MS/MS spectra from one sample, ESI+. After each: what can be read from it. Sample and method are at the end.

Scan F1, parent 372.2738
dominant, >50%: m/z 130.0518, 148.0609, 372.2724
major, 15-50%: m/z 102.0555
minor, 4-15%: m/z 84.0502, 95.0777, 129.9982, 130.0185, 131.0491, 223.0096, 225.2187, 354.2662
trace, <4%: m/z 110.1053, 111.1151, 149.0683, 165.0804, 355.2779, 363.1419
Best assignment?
Ion C20H38NO5+, likely [M+H]+ of C20H37NO5; structure open. A better scan would help confirm this. Observed at 6.1 min.
Peak formulas, by exact mass: 102.0555: C4H8NO2+; 131.0491: C9H7O+; 148.0609: C5H10NO4+; 225.2187: C15H29O+; 354.2662: C20H36NO4+ loss of H2O; 372.2724: precursor

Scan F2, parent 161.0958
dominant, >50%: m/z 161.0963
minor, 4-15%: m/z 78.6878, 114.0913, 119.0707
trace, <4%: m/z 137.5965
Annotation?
Tentative composition C11H13O+. A better scan would help confirm this. Observed at 6.1 min.

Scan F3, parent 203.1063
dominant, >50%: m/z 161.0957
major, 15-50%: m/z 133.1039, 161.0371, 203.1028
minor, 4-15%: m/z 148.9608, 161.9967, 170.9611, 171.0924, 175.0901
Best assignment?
Ion C13H15O2+, likely [M+H]+ of C13H14O2; structure open. Observed at 6.1 min.
Chance of each structure for C13H14O2 [M+H]+: octadecanoyl-[ACP], C=C(C)C1Cc2cc(C(C)=O)ccc2O1, p=0.46; 5-ethylidene-4-(4-methylphenyl)oxolan-2-one, CC=C1OC(=O)CC1c1ccc(C)cc1, p=0.07; CC(=O)c1ccc2c(c1)C=CC(C)(C)O2, p=0.03; other, p=0.44
Peak formulas, by exact mass: 161.0957: C11H13O+ loss of C2H2O

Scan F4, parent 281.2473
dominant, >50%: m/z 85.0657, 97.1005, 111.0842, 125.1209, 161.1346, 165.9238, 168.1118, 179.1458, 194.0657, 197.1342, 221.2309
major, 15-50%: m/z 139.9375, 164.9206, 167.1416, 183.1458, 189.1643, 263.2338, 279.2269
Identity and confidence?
Tentative composition C18H33O2+. A better scan would help confirm this. Observed at 6.1 min.

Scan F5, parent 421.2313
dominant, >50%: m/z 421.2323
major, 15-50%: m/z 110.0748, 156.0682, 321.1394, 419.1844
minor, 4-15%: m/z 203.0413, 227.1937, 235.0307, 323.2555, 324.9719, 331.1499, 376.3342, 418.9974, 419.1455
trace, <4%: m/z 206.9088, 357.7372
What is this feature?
Tentatively Tri(butoxyethyl)phosphate, CCCCOCCOP(=O)(OCCOCCCC)OCCOCCCC or a related isomer (C18H39O7P, [M+Na]+). Observed at 6.2 min.

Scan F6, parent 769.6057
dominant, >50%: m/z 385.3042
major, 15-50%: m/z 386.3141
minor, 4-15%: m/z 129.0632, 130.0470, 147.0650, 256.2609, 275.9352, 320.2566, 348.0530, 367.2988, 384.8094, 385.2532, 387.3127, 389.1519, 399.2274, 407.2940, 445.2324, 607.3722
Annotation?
Tentative composition C42H81N4O8+. This ion alone may not settle the call. Observed at 6.3 min.
Peak formulas, by exact mass: 256.2609: C16H34NO+; 385.3042: C21H41N2O4+; 386.3141: C24H40N3O+; 445.2324: C19H33N4O8+

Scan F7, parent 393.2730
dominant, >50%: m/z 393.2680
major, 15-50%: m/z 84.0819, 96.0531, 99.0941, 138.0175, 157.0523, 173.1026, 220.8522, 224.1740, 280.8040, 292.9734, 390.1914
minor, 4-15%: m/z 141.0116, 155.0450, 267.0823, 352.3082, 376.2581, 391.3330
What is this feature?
The ion is C20H38N2NaO4+. This ion alone may not settle the call. Observed at 6.3 min.

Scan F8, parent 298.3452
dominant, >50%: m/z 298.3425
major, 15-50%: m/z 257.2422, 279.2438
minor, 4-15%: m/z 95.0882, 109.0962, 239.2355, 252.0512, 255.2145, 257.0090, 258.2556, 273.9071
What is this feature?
Tentative composition C20H44N+. Observed at 6.3 min.

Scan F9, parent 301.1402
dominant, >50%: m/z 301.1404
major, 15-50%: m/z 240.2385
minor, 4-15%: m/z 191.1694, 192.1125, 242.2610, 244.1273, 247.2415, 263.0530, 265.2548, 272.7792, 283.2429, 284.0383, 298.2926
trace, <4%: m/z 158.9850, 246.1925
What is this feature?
Tentative composition C16H22NaO4+. A better scan would help confirm this. Observed at 6.3 min.

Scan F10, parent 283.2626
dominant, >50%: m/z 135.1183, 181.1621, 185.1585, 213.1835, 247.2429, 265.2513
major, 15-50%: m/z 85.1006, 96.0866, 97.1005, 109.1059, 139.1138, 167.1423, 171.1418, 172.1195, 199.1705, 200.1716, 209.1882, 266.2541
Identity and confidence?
The ion is C18H35O2+. Much of the strong signal is not assigned to this ion. Observed at 6.4 min.

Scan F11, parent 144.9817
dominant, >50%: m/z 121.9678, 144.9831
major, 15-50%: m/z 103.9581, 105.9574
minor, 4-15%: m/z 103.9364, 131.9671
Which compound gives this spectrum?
Reads as inorganic or metal-containing ion. Observed at 6.4 min.

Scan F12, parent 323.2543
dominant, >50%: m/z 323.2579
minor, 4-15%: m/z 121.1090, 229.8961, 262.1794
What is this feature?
Tentative composition C20H35O3+. A better scan would help confirm this. Observed at 6.4 min.

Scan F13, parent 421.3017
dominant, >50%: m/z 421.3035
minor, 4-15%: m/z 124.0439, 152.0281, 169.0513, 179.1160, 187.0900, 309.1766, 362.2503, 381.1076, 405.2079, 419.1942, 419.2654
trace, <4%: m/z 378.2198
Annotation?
Tentative composition C22H42N2NaO4+. This ion alone may not settle the call. Observed at 6.5 min.

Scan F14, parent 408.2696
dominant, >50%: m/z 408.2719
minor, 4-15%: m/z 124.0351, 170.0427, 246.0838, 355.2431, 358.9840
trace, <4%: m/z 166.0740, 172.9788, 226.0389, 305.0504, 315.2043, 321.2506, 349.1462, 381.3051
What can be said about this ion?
Tentative composition C21H39NNaO5+. This ion alone may not settle the call. Observed at 6.5 min.
Peak formulas, by exact mass: 124.0351: C4H7NNaO2+; 355.2431: C18H36NaO5+ loss of C3H3N; 408.2719: precursor

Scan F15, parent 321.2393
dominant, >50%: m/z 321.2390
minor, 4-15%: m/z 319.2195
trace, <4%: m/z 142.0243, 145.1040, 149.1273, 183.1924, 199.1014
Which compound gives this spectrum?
The ion is C18H34NaO3+. This ion alone may not settle the call. Observed at 6.5 min.

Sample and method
Organism or sample type: Staphylococcus epidermidis
MS platform: maXis
Medium: Tryptic Soy Broth
Extract: methanol
Setting: healthy human skin isolate
Material: bacterial culture supernatant extract
Study: Staphylococcus healthy skin isolates
